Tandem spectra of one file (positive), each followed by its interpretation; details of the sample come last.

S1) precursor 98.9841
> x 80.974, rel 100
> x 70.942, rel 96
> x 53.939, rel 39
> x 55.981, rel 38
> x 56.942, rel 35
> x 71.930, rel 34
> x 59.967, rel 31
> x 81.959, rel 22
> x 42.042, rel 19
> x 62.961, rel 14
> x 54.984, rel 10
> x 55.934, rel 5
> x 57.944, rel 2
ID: Likely inorganic or metal-containing ion. Confidence 0.80.

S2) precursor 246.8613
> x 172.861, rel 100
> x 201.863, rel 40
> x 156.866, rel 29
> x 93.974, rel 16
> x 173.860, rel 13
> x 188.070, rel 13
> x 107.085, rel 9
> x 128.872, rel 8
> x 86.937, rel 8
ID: Likely inorganic or metal-containing ion. Confidence 0.80.

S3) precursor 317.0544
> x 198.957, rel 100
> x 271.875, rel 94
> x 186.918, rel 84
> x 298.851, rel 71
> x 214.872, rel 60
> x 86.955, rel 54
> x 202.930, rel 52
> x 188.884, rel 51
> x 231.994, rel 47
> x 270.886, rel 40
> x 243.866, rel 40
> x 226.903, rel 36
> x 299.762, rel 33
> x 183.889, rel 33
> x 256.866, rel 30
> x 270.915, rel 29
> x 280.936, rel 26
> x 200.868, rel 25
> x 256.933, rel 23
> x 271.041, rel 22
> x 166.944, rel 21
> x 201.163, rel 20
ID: Likely inorganic or metal-containing ion. Confidence 0.65.

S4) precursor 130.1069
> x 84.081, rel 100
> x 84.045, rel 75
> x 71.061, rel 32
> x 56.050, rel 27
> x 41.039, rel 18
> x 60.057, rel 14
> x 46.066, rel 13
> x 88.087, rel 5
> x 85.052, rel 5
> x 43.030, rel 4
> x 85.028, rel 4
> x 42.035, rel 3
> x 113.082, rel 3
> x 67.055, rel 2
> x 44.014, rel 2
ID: By mass alone: 88.087 C3H10N3+. No formula scored well. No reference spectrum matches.

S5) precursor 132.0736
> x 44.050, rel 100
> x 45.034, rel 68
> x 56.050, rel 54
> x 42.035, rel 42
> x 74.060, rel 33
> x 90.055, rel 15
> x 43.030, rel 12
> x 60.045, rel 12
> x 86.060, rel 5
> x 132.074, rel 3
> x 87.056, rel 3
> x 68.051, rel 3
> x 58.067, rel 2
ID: No formula scored well. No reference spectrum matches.

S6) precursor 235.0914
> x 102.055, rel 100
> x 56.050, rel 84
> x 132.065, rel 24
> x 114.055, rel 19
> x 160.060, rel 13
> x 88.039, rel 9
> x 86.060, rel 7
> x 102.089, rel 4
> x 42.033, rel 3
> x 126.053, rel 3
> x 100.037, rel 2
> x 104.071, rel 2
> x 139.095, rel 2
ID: Tentatively Ethylenediaminetriacetic acid, O=C(O)CNCCN(CC(=O)O)CC(=O)O (C8H14N2O6, [M+H]+). Confidence 0.69.
Structure candidates for C8H14N2O6 [M+H]+, most likely first: 69% Ethylenediaminetriacetic acid, O=C(O)CNCCN(CC(=O)O)CC(=O)O; 31% not listed
Annotated peaks: 56.050 C3H6N+; 86.060 C4H8NO+; 88.039 C3H6NO2+; 102.055 C4H8NO2+; 114.055 C5H8NO2+; 132.065 C5H10NO3+; 160.060 C6H10NO4+ (C2H5NO2 lost)

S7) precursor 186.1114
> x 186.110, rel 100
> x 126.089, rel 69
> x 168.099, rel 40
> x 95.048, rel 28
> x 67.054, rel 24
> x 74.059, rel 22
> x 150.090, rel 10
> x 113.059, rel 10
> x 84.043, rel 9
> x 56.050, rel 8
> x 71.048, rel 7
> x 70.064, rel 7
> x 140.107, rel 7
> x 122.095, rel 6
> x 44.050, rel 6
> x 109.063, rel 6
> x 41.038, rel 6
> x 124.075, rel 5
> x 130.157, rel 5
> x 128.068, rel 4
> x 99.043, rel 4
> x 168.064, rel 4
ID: Precursor loses 2 H2O to 150.090, C2H4O2 to 126.089, C3H9NO2 to 95.048. By mass alone: 140.107 C8H14NO+, 124.075 C7H10NO+, 74.059 C3H8NO+, 67.054 C5H7+, 56.050 C3H6N+, 44.050 C2H6N+, 41.038 C3H5+. No formula scored well. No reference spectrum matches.

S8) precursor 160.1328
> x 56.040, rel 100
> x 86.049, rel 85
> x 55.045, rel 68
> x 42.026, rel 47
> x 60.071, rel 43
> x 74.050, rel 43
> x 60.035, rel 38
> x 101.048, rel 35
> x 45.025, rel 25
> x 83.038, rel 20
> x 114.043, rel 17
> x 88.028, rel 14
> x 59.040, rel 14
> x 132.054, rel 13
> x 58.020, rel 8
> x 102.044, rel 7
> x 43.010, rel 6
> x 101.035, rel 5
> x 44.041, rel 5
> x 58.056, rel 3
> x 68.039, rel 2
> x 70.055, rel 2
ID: Ion formula probably C8H18NO2+. Much of the strong signal is not assigned to this ion.

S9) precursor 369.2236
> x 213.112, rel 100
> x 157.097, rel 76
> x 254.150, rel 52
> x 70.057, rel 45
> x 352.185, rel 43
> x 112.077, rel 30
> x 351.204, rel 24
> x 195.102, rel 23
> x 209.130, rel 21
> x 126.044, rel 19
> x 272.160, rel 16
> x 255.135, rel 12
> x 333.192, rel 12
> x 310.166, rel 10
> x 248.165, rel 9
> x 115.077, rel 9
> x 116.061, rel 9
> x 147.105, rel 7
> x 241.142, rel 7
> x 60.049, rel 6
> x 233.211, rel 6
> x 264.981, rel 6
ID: No formula scored well. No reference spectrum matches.

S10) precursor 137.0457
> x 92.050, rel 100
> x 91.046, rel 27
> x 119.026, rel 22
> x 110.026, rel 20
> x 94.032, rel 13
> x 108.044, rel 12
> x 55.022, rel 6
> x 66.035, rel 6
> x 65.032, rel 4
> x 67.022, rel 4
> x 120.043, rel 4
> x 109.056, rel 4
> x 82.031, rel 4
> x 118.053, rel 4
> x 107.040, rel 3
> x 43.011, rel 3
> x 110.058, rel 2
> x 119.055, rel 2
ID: Ion formula probably C5H5N4O+. The call may need more than this one scan. Much of the strong signal is not assigned to this ion.

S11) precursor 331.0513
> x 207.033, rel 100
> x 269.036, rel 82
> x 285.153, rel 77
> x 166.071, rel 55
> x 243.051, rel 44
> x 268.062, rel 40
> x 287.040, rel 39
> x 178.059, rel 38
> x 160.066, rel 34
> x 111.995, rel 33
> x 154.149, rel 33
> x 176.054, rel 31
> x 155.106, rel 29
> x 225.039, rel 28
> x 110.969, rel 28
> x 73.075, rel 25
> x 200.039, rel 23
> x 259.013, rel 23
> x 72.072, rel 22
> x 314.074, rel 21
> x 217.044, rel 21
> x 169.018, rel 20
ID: By mass alone: 73.075 C3H9N2+. No formula scored well. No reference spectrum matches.

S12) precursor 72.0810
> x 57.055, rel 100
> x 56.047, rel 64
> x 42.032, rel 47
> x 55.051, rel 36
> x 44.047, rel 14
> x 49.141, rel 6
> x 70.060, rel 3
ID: Ion formula probably C4H10N+. The call may need more than this one scan. Much of the strong signal is not assigned to this ion.

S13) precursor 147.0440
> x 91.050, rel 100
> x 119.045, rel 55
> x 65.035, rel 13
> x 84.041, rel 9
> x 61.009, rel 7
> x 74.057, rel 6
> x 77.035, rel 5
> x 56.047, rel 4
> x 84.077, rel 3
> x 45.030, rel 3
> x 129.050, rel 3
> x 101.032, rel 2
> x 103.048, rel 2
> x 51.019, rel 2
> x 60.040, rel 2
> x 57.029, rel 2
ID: Ion formula probably C9H7O2+. The call may need more than this one scan. Much of the strong signal is not assigned to this ion.

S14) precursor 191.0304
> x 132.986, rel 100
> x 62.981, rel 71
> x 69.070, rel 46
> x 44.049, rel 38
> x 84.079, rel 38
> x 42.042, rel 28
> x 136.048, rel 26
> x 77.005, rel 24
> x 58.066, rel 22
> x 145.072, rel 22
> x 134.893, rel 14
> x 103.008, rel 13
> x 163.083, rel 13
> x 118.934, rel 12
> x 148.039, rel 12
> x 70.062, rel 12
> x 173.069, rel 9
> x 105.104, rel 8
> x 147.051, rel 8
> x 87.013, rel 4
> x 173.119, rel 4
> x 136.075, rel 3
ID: By mass alone: 44.049 C2H6N+. No formula scored well. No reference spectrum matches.

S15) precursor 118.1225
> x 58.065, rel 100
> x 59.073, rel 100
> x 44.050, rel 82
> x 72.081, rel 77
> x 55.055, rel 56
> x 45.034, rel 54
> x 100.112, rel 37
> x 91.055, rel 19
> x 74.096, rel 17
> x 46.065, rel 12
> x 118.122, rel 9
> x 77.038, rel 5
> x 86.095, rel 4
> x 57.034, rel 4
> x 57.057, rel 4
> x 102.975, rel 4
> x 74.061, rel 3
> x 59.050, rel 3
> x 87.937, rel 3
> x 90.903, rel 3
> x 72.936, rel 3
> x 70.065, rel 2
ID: [M+H]+ of C6H15NO, probably N,N-Diethylethanolamine, CCN(CC)CCO. Likely class: Organonitrogen compounds. Confidence 0.78.
Structure candidates for C6H15NO [M+H]+, most likely first: 78% N,N-Diethylethanolamine, CCN(CC)CCO; 22% not listed
Annotated peaks: 44.050 C2H6N+ (C4H10O lost); 45.034 C2H5O+ (C4H11N lost); 46.065 C2H8N+ (C4H8O lost); 55.055 C4H7+ (C2H9NO lost); 58.065 C3H8N+ (C3H8O lost); 72.081 C4H10N+ (C2H6O lost); 74.096 C4H12N+ (C2H4O lost); 100.112 C6H14N+ (H2O lost); 118.122 precursor

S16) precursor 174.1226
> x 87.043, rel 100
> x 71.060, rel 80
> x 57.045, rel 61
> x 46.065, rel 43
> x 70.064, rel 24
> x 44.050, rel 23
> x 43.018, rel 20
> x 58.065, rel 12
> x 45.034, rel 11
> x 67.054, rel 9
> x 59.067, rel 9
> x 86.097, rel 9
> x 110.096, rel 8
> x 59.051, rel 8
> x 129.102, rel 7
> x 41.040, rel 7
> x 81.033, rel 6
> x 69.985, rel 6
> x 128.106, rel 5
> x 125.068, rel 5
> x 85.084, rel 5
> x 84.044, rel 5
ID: Ion formula probably C7H16N3O2+. The call may need more than this one scan. Confidence 0.64.
Structure candidates for C7H15N3O2 [M+H]+, most likely first: 37% 4-[[amino(dimethylamino)methylidene]amino]butanoic acid, CN(C)C(N)=NCCCC(=O)O; 63% not listed
Annotated peaks: 43.018 C2H3O+; 44.050 C2H6N+; 45.034 C2H5O+; 46.065 C2H8N+; 57.045 C2H5N2+; 58.065 C3H8N+; 67.054 C5H7+; 71.060 C3H7N2+; 81.033 C5H5O+ (C2H11N3O lost); 84.044 C4H6NO+ (C3H10N2O lost); 86.097 C5H12N+ (C2H4N2O2 lost); 87.043 C4H7O2+ (C3H9N3 lost); 129.102 C6H13N2O+ (CH3NO lost)

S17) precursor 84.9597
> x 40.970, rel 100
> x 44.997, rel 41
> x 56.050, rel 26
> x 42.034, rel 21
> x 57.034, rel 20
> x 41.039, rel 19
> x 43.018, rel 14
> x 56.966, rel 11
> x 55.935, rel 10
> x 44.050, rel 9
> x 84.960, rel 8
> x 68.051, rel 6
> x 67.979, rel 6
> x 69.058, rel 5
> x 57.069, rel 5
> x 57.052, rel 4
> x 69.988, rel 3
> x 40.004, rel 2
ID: Precursor loses CO to 56.966, CO2 to 40.970. No formula scored well. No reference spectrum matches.

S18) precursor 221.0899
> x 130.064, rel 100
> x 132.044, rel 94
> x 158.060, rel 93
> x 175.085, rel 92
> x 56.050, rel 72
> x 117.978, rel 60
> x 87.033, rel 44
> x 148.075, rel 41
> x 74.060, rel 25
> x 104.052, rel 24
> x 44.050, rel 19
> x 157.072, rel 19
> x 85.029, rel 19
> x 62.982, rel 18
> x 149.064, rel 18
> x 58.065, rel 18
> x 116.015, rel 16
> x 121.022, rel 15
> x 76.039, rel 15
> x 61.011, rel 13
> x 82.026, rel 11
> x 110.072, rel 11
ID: Precursor loses CH2O2 to 175.085. By mass alone: 130.064 C9H8N+, 76.039 C2H6NO2+, 74.060 C3H8NO+, 58.065 C3H8N+, 56.050 C3H6N+, 44.050 C2H6N+. Commonly read as 130.064 (indole methylene), though other structures fit. No formula scored well. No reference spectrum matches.

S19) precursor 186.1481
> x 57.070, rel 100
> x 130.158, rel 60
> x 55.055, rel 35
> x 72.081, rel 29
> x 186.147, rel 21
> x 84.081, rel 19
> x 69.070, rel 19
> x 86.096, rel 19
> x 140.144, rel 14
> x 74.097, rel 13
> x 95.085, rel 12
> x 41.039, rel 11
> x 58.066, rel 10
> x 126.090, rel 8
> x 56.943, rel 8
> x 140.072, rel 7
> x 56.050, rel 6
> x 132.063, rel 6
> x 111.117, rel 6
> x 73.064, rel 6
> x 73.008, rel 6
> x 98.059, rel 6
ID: Ion formula probably C10H20NO2+. The call may need more than this one scan. Confidence 0.56.
Annotated peaks: 41.039 C3H5+; 55.055 C4H7+; 56.050 C3H6N+; 57.070 C4H9+; 58.066 C3H8N+; 69.070 C5H9+; 72.081 C4H10N+; 73.064 C4H9O+; 74.097 C4H12N+; 84.081 C5H10N+; 86.096 C5H12N+; 95.085 C7H11+ (C3H9NO2 lost); 111.117 C8H15+ (C2H5NO2 lost); 130.158 C8H20N+ (C2O2 lost); 140.144 C9H18N+ (CH2O2 lost); 186.147 precursor

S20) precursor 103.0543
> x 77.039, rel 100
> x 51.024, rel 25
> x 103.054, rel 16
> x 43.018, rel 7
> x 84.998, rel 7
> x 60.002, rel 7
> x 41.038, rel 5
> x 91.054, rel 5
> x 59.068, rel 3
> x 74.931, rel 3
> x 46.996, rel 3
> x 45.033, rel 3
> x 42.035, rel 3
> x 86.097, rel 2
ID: By mass alone: 77.039 C6H5+. Formula candidates: C8H7+ (score 0.93, explains 37%). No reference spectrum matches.

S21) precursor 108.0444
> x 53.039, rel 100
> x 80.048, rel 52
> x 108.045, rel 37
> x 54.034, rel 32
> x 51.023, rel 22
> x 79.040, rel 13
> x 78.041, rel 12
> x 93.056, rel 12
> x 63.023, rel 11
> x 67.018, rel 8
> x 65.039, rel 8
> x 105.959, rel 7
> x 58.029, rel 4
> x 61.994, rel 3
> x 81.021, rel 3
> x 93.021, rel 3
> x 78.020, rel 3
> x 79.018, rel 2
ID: Ion formula probably C6H6NO+. The call may need more than this one scan. Confidence 0.84.
Annotated peaks: 51.023 C4H3+ (C2H3NO lost); 53.039 C4H5+ (C2HNO lost); 54.034 C3H4N+ (C3H2O lost); 58.029 C2H4NO+ (C4H2 lost); 63.023 C5H3+ (CH3NO lost); 65.039 C5H5+ (HNCO lost); 67.018 C4H3O+ (C2H3N lost); 80.048 C5H6N+ (CO lost); 108.045 precursor

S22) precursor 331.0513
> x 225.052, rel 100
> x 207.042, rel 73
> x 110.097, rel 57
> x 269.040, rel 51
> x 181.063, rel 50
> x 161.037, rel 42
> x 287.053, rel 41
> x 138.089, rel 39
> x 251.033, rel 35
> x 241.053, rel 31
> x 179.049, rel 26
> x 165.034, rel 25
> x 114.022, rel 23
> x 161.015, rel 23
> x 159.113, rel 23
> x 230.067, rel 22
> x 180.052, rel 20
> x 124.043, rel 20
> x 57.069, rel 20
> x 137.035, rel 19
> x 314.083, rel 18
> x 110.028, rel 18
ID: By mass alone: 110.097 C7H12N+, 57.069 C4H9+. No formula scored well. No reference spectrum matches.

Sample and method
Species: Homo sapiens
Mass spectrometer: 6545 Q-TOF LC/MS
Dataset: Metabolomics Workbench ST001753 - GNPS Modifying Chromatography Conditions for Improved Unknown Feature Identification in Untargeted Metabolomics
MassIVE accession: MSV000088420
